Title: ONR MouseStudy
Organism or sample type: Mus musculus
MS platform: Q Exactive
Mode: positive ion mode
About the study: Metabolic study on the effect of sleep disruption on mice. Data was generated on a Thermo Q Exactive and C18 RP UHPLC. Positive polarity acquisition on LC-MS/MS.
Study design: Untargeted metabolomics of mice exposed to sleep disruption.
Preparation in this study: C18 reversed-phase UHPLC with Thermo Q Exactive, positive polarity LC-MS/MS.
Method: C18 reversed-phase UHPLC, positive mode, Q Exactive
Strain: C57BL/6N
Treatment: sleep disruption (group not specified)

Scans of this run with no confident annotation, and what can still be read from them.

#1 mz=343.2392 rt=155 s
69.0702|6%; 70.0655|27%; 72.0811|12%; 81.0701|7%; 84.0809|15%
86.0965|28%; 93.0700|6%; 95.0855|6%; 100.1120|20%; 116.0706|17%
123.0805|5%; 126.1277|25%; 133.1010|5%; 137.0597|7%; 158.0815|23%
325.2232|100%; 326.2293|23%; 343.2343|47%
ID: Small ions: 133.1010 C10H13+, 126.1277 C8H16N+, 123.0805 C8H11O+, 116.0706 C5H10NO2+, 100.1120 C6H14N+, 95.0855 C7H11+, 93.0700 C7H9+, 86.0965 C5H12N+, 84.0809 C5H10N+, 81.0701 C6H9+, 72.0811 C4H10N+, 70.0655 C4H8N+, 69.0702 C5H9+. Commonly read as 86.0965 (leucine or isoleucine immonium), 84.0809 (lysine or pipecolate immonium), 70.0655 (proline immonium), though other structures fit. No formula scored well. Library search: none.

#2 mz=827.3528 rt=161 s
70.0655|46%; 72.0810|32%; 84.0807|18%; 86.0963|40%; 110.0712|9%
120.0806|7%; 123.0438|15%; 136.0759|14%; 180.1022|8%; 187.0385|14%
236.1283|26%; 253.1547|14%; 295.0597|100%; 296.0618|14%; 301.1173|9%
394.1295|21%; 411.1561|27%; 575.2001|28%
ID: Small ions: 136.0759 C8H10NO+, 120.0806 C8H10N+, 86.0963 C5H12N+, 84.0807 C5H10N+, 72.0810 C4H10N+, 70.0655 C4H8N+. Commonly read as 86.0963 (leucine or isoleucine immonium), 84.0807 (lysine or pipecolate immonium), 70.0655 (proline immonium), though other structures fit. No formula scored well. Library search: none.

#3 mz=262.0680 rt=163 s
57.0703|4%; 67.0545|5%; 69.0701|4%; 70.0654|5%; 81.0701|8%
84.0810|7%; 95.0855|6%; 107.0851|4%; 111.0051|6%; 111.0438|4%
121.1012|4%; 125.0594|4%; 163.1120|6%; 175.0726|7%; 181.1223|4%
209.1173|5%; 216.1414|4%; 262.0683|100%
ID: Ion C11H13NNaO5+, likely [M+Na]+ of C11H13NO5; structure open. Estimated probability 0.87.
Annotated peaks: m/z 262.0683 C11H13NNaO5+ (precursor); m/z 175.0726 C9H12NaO2+ (loss of C2HNO3); m/z 125.0594 C7H9O2+; m/z 111.0438 C6H7O2+; m/z 111.0051 C3H4NaO3+; m/z 107.0851 C8H11+; m/z 95.0855 C7H11+; m/z 84.0810 C5H10N+; m/z 81.0701 C6H9+; m/z 70.0654 C4H8N+; m/z 69.0701 C5H9+; m/z 67.0545 C5H7+; m/z 57.0703 C4H9+

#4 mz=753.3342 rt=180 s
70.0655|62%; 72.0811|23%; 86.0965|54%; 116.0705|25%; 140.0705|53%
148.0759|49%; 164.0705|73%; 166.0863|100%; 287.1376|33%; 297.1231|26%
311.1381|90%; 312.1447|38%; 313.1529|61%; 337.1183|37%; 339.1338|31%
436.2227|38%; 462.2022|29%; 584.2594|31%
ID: Small ions: 116.0705 C5H10NO2+, 86.0965 C5H12N+, 72.0811 C4H10N+, 70.0655 C4H8N+. Commonly read as 86.0965 (leucine or isoleucine immonium), 70.0655 (proline immonium), though other structures fit. No formula scored well. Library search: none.

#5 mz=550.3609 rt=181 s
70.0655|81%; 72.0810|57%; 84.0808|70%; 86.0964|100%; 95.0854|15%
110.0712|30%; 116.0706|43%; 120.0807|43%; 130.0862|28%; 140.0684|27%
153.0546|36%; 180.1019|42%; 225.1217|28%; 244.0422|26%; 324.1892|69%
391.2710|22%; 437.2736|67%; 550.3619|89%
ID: Small ions: 120.0807 C8H10N+, 116.0706 C5H10NO2+, 95.0854 C7H11+, 86.0964 C5H12N+, 84.0808 C5H10N+, 72.0810 C4H10N+, 70.0655 C4H8N+. Commonly read as 120.0807 (phenylalanine immonium), 86.0964 (leucine or isoleucine immonium), 84.0808 (lysine or pipecolate immonium), though other structures fit. No formula scored well. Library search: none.

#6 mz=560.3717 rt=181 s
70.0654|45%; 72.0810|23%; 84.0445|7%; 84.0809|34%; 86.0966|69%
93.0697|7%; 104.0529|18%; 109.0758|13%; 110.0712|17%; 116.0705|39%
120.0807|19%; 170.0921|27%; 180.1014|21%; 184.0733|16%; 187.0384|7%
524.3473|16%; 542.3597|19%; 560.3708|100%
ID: Mass differences fit H2O to 542.3597. Small ions: 170.0921 C7H12N3O2+, 120.0807 C8H10N+, 116.0705 C5H10NO2+, 110.0712 C5H8N3+, 109.0758 C6H9N2+, 93.0697 C7H9+, 86.0966 C5H12N+, 84.0809 C5H10N+, 84.0445 C4H6NO+, 72.0810 C4H10N+, 70.0654 C4H8N+. Commonly read as 120.0807 (phenylalanine immonium), 110.0712 (histidine immonium), 84.0809 (lysine or pipecolate immonium), though other structures fit. Formula candidates: C31H50N3O6+ (score 0.13, explains 92%). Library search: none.

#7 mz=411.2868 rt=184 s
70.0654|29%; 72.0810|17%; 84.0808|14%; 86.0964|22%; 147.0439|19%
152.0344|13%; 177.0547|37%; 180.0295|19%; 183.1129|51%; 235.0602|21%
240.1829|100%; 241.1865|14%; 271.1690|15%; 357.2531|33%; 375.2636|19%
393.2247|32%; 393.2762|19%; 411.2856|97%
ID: Mass differences fit H2O to 393.2762. Small ions: 86.0964 C5H12N+, 84.0808 C5H10N+, 72.0810 C4H10N+, 70.0654 C4H8N+. Commonly read as 86.0964 (leucine or isoleucine immonium), 70.0654 (proline immonium), though other structures fit. No formula scored well. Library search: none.

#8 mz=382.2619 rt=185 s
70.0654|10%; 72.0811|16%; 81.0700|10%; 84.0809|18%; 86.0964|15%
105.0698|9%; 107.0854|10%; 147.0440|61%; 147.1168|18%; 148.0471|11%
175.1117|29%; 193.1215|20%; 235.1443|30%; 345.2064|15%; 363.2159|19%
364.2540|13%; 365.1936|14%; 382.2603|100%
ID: Small ions: 147.1168 C11H15+, 107.0854 C8H11+, 105.0698 C8H9+, 86.0964 C5H12N+, 84.0809 C5H10N+, 81.0700 C6H9+, 72.0811 C4H10N+, 70.0654 C4H8N+. Commonly read as 86.0964 (leucine or isoleucine immonium), 84.0809 (lysine or pipecolate immonium), 70.0654 (proline immonium), though other structures fit. No formula scored well. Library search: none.

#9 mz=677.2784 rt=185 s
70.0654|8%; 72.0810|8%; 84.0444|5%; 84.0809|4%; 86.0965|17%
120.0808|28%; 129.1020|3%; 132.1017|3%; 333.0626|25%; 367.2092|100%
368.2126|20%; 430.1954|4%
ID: Small ions: 120.0808 C8H10N+, 86.0965 C5H12N+, 84.0444 C4H6NO+, 72.0810 C4H10N+, 70.0654 C4H8N+. Commonly read as 120.0808 (phenylalanine immonium), 86.0965 (leucine or isoleucine immonium), though other structures fit. No formula scored well. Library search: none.

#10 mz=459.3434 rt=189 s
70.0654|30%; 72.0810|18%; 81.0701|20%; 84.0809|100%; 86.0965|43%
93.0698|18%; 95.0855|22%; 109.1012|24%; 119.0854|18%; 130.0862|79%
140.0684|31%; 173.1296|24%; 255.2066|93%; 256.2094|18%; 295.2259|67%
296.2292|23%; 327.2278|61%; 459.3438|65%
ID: Ion C24H47N2O6+, likely [M+H]+ of C24H46N2O6; structure open. Estimated probability 0.71.
Annotated peaks: m/z 459.3438 C24H47N2O6+ (precursor); m/z 327.2278 C17H31N2O4+; m/z 295.2259 C18H31O3+; m/z 255.2066 C14H27N2O2+; m/z 130.0862 C6H12NO2+; m/z 119.0854 C9H11+; m/z 109.1012 C8H13+; m/z 95.0855 C7H11+; m/z 93.0698 C7H9+; m/z 86.0965 C5H12N+; m/z 84.0809 C5H10N+; m/z 81.0701 C6H9+; m/z 72.0810 C4H10N+; m/z 70.0654 C4H8N+

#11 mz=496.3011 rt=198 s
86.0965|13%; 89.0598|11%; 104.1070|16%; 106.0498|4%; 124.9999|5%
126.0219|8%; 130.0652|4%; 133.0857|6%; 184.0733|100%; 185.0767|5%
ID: Ion C23H47NO8P+, likely [M+H]+ of C23H46NO8P; structure open. Estimated probability 0.92.
Annotated peaks: m/z 184.0733 C5H15NO4P+; m/z 133.0857 C6H13O3+; m/z 124.9999 C2H6O4P+; m/z 104.1070 C5H14NO+; m/z 89.0598 C4H9O2+; m/z 86.0965 C5H12N+

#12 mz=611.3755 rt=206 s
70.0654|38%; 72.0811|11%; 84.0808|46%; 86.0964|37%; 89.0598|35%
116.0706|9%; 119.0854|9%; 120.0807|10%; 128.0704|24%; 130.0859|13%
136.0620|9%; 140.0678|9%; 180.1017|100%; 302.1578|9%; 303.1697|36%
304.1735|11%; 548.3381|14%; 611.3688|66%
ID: Small ions: 120.0807 C8H10N+, 119.0854 C9H11+, 116.0706 C5H10NO2+, 89.0598 C4H9O2+, 86.0964 C5H12N+, 84.0808 C5H10N+, 72.0811 C4H10N+, 70.0654 C4H8N+. Commonly read as 89.0598 (polyethylene glycol unit), 86.0964 (leucine or isoleucine immonium), 84.0808 (lysine or pipecolate immonium), though other structures fit. No formula scored well. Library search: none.

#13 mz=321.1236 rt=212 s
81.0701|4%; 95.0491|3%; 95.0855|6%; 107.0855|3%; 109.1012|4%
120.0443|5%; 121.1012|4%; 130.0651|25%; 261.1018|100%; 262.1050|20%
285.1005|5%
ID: Ion C19H17N2O3+, likely [M+H]+ of C19H16N2O3; structure open. Estimated probability 0.82.
Structure candidates for C19H16N2O3 [M+H]+, most likely first: 0.34 CC(=O)CC1(O)c2cc(C)ccc2-n2c1nc1ccccc1c2=O; 0.03 CC(=O)OC1(Cc2c[nH]c3ccccc23)Nc2ccccc2C1=O (in silico); 0.63 none of these
Annotated peaks: m/z 261.1018 C17H13N2O+ (loss of C2H4O2); m/z 130.0651 C9H8N+; m/z 120.0443 C7H6NO+; m/z 95.0855 C7H11+; m/z 81.0701 C6H9+

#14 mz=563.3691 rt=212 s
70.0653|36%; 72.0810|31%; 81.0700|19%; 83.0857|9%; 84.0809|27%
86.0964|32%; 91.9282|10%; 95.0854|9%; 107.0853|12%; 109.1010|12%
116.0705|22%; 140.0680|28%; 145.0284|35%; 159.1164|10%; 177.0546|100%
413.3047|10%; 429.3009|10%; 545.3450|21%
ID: Small ions: 159.1164 C12H15+, 116.0705 C5H10NO2+, 109.1010 C8H13+, 107.0853 C8H11+, 95.0854 C7H11+, 86.0964 C5H12N+, 84.0809 C5H10N+, 83.0857 C6H11+, 81.0700 C6H9+, 72.0810 C4H10N+, 70.0653 C4H8N+. Commonly read as 86.0964 (leucine or isoleucine immonium), 84.0809 (lysine or pipecolate immonium), 70.0653 (proline immonium), though other structures fit. Formula candidates: C31H51N2O7+ (score 0.40, explains 82%). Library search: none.

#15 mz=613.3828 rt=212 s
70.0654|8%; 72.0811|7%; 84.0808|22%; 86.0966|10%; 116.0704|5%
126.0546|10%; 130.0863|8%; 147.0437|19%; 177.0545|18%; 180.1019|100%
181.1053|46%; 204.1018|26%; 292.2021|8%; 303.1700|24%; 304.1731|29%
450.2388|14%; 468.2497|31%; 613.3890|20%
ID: Small ions: 86.0966 C5H12N+, 84.0808 C5H10N+, 72.0811 C4H10N+, 70.0654 C4H8N+. Commonly read as 84.0808 (lysine or pipecolate immonium), though other structures fit. No formula scored well. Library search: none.

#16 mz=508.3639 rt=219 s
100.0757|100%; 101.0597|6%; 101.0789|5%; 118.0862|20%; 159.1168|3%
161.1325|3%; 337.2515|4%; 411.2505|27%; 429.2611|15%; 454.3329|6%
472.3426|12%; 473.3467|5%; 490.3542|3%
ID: [M+H]+ of C29H49NO6; a weak lead is Val-CA, CC(C)C(NC(=O)CCC(C)C1CCC2C3C(O)CC4CC(O)CCC4(C)C3CC(O)C12C)C(=O)O or something close to it. Likely class: Steroids and steroid derivatives. Estimated probability 0.51.
Annotated peaks: m/z 472.3426 C29H46NO4+ (loss of 2 H2O); m/z 454.3329 C29H44NO3+ (loss of 3 H2O); m/z 118.0862 C5H12NO2+; m/z 101.0597 C5H9O2+; m/z 100.0757 C5H10NO+

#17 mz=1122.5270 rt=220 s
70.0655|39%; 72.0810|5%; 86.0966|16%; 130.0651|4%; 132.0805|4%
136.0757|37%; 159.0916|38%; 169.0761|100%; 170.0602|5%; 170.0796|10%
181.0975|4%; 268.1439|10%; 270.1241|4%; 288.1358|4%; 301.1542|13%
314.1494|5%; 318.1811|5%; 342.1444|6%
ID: Small ions: 159.0916 C10H11N2+, 86.0966 C5H12N+, 70.0655 C4H8N+. Commonly read as 159.0916 (tryptophan immonium), 86.0966 (leucine or isoleucine immonium), 70.0655 (proline immonium), though other structures fit. No formula scored well. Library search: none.

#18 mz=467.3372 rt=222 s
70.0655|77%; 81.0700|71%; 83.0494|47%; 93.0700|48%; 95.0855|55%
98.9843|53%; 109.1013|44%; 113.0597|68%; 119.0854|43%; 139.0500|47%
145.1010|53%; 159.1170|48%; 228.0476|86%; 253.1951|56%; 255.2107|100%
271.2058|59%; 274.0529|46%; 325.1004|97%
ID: Small ions: 159.1170 C12H15+, 145.1010 C11H13+, 139.0500 C6H7N2O2+, 119.0854 C9H11+, 109.1013 C8H13+, 95.0855 C7H11+, 93.0700 C7H9+, 83.0494 C5H7O+, 81.0700 C6H9+, 70.0655 C4H8N+. Commonly read as 70.0655 (proline immonium), though other structures fit. No formula scored well. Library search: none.

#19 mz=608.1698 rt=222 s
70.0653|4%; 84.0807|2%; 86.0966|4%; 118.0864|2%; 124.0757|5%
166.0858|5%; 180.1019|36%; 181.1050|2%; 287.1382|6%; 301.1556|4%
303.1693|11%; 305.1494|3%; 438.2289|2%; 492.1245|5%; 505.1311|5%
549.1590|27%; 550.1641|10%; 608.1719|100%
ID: Small ions: 118.0864 C5H12NO2+, 86.0966 C5H12N+, 84.0807 C5H10N+, 70.0653 C4H8N+. No formula scored well. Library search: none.

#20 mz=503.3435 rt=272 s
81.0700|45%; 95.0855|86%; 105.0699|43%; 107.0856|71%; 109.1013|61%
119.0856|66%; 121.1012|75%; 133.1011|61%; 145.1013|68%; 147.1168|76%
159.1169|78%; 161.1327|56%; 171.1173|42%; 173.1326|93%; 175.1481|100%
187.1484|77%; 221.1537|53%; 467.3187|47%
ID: Small ions: 173.1326 C13H17+, 171.1173 C13H15+, 161.1327 C12H17+, 159.1169 C12H15+, 147.1168 C11H15+, 145.1013 C11H13+, 133.1011 C10H13+, 119.0856 C9H11+, 109.1013 C8H13+, 107.0856 C8H11+, 105.0699 C8H9+, 95.0855 C7H11+, 81.0700 C6H9+. Formula candidates: C24H47N4O7+ (score 0.16, explains 96%). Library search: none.

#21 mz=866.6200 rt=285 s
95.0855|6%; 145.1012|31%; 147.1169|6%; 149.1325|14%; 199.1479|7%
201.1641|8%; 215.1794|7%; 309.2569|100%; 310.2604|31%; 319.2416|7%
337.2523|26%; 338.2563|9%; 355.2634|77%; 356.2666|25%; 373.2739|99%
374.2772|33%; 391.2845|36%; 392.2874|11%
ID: Small ions: 149.1325 C11H17+, 147.1169 C11H15+, 145.1012 C11H13+, 95.0855 C7H11+. No formula scored well. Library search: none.

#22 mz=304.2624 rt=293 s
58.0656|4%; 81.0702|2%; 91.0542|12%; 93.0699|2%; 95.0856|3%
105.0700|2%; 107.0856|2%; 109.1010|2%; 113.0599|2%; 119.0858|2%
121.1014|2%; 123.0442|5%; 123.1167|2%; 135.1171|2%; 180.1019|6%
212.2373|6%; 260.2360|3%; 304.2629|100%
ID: Ion formula probably C20H34NO+. Estimated probability 0.83.
Annotated peaks: m/z 304.2629 C20H34NO+ (precursor); m/z 260.2360 C18H30N+ (loss of C2H4O); m/z 212.2373 C14H30N+ (loss of C6H4O); m/z 135.1171 C10H15+; m/z 123.1167 C9H15+; m/z 119.0858 C9H11+; m/z 109.1010 C8H13+; m/z 107.0856 C8H11+; m/z 105.0700 C8H9+; m/z 95.0856 C7H11+; m/z 93.0699 C7H9+; m/z 91.0542 C7H7+; m/z 81.0702 C6H9+; m/z 58.0656 C3H8N+

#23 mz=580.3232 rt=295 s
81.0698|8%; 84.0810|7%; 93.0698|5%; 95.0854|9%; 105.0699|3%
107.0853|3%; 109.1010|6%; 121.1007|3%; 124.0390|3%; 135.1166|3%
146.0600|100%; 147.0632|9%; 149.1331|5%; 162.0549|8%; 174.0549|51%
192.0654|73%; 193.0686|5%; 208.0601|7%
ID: Small ions: 149.1331 C11H17+, 109.1010 C8H13+, 95.0854 C7H11+, 93.0698 C7H9+, 84.0810 C5H10N+, 81.0698 C6H9+. Formula candidates: C29H46N3O9+ (score 0.09, explains 100%). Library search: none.

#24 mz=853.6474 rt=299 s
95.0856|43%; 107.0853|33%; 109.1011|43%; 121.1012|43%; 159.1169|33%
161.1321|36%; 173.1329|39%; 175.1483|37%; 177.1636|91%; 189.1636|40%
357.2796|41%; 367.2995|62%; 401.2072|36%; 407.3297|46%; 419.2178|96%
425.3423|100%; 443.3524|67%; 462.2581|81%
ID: Tentatively the lipid CAR 16:0;O (C23H45NO5, [2M+Na]+). This ion alone may not settle the call. Estimated probability 0.52.
Annotated peaks: m/z 443.3524 C29H47O3+; m/z 425.3423 C29H45O2+; m/z 367.2995 C26H39O+; m/z 357.2796 C24H37O2+; m/z 189.1636 C14H21+; m/z 177.1636 C13H21+; m/z 175.1483 C13H19+; m/z 173.1329 C13H17+; m/z 161.1321 C12H17+; m/z 159.1169 C12H15+; m/z 109.1011 C8H13+; m/z 107.0853 C8H11+; m/z 95.0856 C7H11+

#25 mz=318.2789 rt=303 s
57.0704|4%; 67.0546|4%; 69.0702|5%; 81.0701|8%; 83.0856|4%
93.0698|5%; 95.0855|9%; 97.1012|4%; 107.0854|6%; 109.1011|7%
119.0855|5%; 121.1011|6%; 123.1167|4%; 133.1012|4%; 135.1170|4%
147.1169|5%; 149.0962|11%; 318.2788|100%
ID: Ion formula probably C21H36NO+. Estimated probability 0.80.
Structure candidates for C21H35NO [M+H]+, most likely first: 0.08 CC(N)C1CCC2C3CC=C4CC(O)CCC4(C)C3CCC12C; 0.06 CC(O)C1CCC2C3CC=C4CC(N)CCC4(C)C3CCC12C; 0.03 CC12CCC(O)CC1=CCC1C2CCC2(C)C(CCN)CCC12; 0.83 none of these
Annotated peaks: m/z 318.2788 C21H36NO+ (precursor); m/z 149.0962 C10H13O+; m/z 147.1169 C11H15+; m/z 135.1170 C10H15+; m/z 133.1012 C10H13+; m/z 123.1167 C9H15+; m/z 119.0855 C9H11+; m/z 109.1011 C8H13+; m/z 107.0854 C8H11+; m/z 97.1012 C7H13+; m/z 95.0855 C7H11+; m/z 93.0698 C7H9+; m/z 83.0856 C6H11+; m/z 81.0701 C6H9+; m/z 69.0702 C5H9+; m/z 67.0546 C5H7+; m/z 57.0704 C4H9+

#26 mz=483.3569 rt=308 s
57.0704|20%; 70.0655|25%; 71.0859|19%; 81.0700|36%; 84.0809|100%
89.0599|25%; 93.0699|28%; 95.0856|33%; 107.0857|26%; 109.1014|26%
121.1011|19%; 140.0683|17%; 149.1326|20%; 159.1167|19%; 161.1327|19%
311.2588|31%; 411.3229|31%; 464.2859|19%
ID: Small ions: 161.1327 C12H17+, 159.1167 C12H15+, 149.1326 C11H17+, 109.1014 C8H13+, 107.0857 C8H11+, 95.0856 C7H11+, 93.0699 C7H9+, 89.0599 C4H9O2+, 84.0809 C5H10N+, 81.0700 C6H9+, 71.0859 C5H11+, 70.0655 C4H8N+, 57.0704 C4H9+. Commonly read as 89.0599 (polyethylene glycol unit), 84.0809 (lysine or pipecolate immonium), 70.0655 (proline immonium), though other structures fit. No formula scored well. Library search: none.
